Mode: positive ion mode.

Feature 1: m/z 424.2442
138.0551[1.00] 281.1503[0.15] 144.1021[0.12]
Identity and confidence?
Ion formula probably C21H34N3O6+. Observed at 114 s.
Peak formulas, by exact mass: 138.0551 C7H8NO2+; 144.1021 C7H14NO2+; 281.1503 C14H21N2O4+

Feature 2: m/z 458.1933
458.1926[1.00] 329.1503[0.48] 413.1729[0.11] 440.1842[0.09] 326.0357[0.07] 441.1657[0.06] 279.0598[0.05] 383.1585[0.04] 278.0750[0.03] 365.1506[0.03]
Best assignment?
Likely formula C18H33N3O7S ([M+Na]+, ion C18H33N3NaO7S+). Observed at 285 s.
Candidates for C18H33N3O7S [M+Na]+, with the chance of each: 0.14 Glutamyl-S-(C8H17O)-cysteinylglycine, CCCCCCCC(O)SCC(NC(=O)CCC(N)C(=O)O)C(=O)NCC(=O)O; 0.06 CCCCCCC(O)CSCC(NC(=O)CCC(N)C(=O)O)C(=O)NCC(=O)O (in silico); 0.03 NC(CCC(=O)NC(CSCCCCCCCCO)C(=O)NCC(=O)O)C(=O)O (in silico); 0.77 other
Peak formulas, by exact mass: 329.1503 C13H26N2NaO4S+; 365.1506 C16H26N2NaO4S+ (C2H7NO3 lost); 413.1729 C17H30N2NaO6S+ (CH3NO lost); 440.1842 C18H31N3NaO6S+ (H2O lost); 458.1926 C18H33N3NaO7S+ (precursor)

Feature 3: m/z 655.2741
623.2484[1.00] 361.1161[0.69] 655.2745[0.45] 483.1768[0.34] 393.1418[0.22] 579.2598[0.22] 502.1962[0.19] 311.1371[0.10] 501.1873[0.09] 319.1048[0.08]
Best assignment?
[M+Na]+ of C34H40N4O8, probably C=CC1=C(C)C(Cc2[nH]c(C3c4[nH]c(CC5NC(=O)C(C)=C5CCO)c(C)c4C(=O)C3C(=O)OC)c(CCC(=O)O)c2C)NC1=O. Observed at 340 s.
Candidates for C34H40N4O8 [M+Na]+, with the chance of each: 0.72 C=CC1=C(C)C(Cc2[nH]c(C3c4[nH]c(CC5NC(=O)C(C)=C5CCO)c(C)c4C(=O)C3C(=O)OC)c(CCC(=O)O)c2C)NC1=O; 0.28 other
Peak formulas, by exact mass: 311.1371 C16H20N2NaO3+; 319.1048 C14H15N4O5+; 483.1768 C25H27N2O8+; 502.1962 C26H29N3NaO6+; 623.2484 C33H36N4NaO7+ (CH4O lost); 655.2745 C34H40N4NaO8+ (precursor)

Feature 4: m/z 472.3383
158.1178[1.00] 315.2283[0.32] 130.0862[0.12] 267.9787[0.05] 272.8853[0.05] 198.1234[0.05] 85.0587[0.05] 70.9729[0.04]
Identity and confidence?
Ion formula probably C24H46N3O6+. Observed at 116 s.
Candidates for C24H45N3O6 [M+H]+, with the chance of each: 0.11 CCCCCOC(=O)CN1CN(CC(=O)OCCCCC)CN(CC(=O)OCCCCC)C1; 0.89 other
Peak formulas, by exact mass: 130.0862 C6H12NO2+; 158.1178 C8H16NO2+; 198.1234 C9H16N3O2+; 315.2283 C16H31N2O4+

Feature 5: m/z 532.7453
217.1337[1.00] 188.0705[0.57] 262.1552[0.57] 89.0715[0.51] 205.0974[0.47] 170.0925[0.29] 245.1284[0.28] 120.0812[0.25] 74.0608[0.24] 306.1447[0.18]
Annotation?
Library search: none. Formula: undetermined. Low-mass fragments fit 170.0925 C7H12N3O2+, 120.0812 C8H10N+, 89.0715 C3H9N2O+, 74.0608 C3H8NO+. Commonly read as 120.0812 (phenylalanine immonium), though other structures fit. Observed at 286 s.

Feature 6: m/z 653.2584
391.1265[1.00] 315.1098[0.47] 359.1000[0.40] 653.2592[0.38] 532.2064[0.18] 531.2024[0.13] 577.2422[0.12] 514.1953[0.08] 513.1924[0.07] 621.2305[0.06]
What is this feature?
Likely formula C34H38N4O8 ([M+Na]+, ion C34H38N4NaO8+). Likely class: Tetrapyrroles and derivatives. This ion alone may not settle the call. Observed at 314 s.
Peak formulas, by exact mass: 315.1098 C15H15N4O4+; 514.1953 C27H29N3NaO6+; 532.2064 C27H31N3NaO7+; 577.2422 C32H34N4NaO5+ (C2H4O3 lost); 653.2592 C34H38N4NaO8+ (precursor)

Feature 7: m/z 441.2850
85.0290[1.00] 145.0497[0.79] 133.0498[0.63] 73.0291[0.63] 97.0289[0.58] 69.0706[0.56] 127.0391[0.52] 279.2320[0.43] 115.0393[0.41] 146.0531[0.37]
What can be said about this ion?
Ion formula probably C24H41O7+. Observed at 302 s.
Peak formulas, by exact mass: 69.0706 C5H9+; 73.0291 C3H5O2+; 85.0290 C4H5O2+; 97.0289 C5H5O2+; 115.0393 C5H7O3+; 127.0391 C6H7O3+; 133.0498 C5H9O4+; 145.0497 C6H9O4+; 279.2320 C18H31O2+

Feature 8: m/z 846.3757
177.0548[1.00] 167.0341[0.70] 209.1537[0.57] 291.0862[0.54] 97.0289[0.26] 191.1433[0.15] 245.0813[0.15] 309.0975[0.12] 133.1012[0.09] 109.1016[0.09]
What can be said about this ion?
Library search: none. Formula: undetermined. Low-mass fragments fit 133.1012 C10H13+, 109.1016 C8H13+, 97.0289 C5H5O2+. Observed at 298 s.

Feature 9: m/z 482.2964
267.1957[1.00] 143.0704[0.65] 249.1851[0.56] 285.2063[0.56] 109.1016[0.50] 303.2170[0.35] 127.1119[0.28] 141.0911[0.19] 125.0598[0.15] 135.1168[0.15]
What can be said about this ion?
Likely formula C22H40O10 ([M+NH4]+, ion C22H44NO10+). Observed at 261 s.
Peak formulas, by exact mass: 109.1016 C8H13+; 125.0598 C7H9O2+; 127.1119 C8H15O+; 135.1168 C10H15+; 141.0911 C8H13O2+; 143.0704 C7H11O3+; 249.1851 C16H25O2+; 285.2063 C16H29O4+; 303.2170 C16H31O5+

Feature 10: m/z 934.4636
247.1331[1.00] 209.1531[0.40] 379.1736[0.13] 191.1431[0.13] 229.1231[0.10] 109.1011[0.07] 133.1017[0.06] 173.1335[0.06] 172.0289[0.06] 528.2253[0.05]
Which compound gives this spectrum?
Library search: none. Formula: undetermined. Low-mass fragments fit 173.1335 C13H17+, 133.1017 C10H13+, 109.1011 C8H13+. Observed at 276 s.

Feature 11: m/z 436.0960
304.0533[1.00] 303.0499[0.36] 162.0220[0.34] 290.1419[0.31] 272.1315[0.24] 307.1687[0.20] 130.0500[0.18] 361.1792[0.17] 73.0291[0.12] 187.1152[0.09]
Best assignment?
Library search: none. Formula: undetermined. Losses from the precursor: C5H8O4 to 304.0533. Low-mass fragments fit 130.0500 C5H8NO3+, 73.0291 C3H5O2+. Observed at 286 s.

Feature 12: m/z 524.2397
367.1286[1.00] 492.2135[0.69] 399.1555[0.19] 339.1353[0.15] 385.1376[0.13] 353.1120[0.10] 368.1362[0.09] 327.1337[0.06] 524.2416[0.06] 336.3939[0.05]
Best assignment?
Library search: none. Ranked ion formulas (unconfirmed): C28H34N3O7+, score 0.32. Losses from the precursor: CH4O to 492.2135. Observed at 321 s.

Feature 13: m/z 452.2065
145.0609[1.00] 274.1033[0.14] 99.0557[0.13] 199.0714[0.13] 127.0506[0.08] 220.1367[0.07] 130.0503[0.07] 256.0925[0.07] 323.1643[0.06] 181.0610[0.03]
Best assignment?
Likely formula C18H33N3O8S ([M+H]+, ion C18H34N3O8S+). Observed at 252 s.
Candidates for C18H33N3O8S [M+H]+, with the chance of each: 0.16 CCCCCCCCS(=O)(=O)CC(NC(=O)CCC(N)C(=O)O)C(=O)NCC(=O)O (in silico); 0.84 other
Peak formulas, by exact mass: 99.0557 C4H7N2O+; 127.0506 C5H7N2O2+; 130.0503 C5H8NO3+; 145.0609 C5H9N2O3+; 199.0714 C8H11N2O4+; 220.1367 C10H22NO2S+; 274.1033 C10H16N3O6+; 323.1643 C13H27N2O5S+

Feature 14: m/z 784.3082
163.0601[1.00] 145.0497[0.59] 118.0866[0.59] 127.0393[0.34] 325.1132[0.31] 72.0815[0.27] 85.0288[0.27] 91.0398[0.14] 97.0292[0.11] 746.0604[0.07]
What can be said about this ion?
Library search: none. Formula: undetermined. Low-mass fragments fit 127.0393 C6H7O3+, 118.0866 C5H12NO2+, 97.0292 C5H5O2+, 91.0398 C3H7O3+, 85.0288 C4H5O2+, 72.0815 C4H10N+. Observed at 115 s.

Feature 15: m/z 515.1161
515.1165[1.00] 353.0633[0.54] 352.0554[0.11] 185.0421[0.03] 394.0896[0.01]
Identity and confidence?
Tentatively Flavoyadorinin A, COc1cc(O)c2c(=O)c(OC3OC(CO)C(O)C(O)C3O)c(-c3ccc(O)c(OC)c3)oc2c1 or a related isomer (C23H24O12, [M+Na]+). Observed at 269 s.
Peak formulas, by exact mass: 185.0421 C6H10NaO5+; 352.0554 C17H13NaO7+•; 353.0633 C17H14NaO7+; 515.1165 C23H24NaO12+ (precursor)

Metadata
Study organism: Viridiplantae
Mass spectrometer: Orbitrap Fusion
Sample: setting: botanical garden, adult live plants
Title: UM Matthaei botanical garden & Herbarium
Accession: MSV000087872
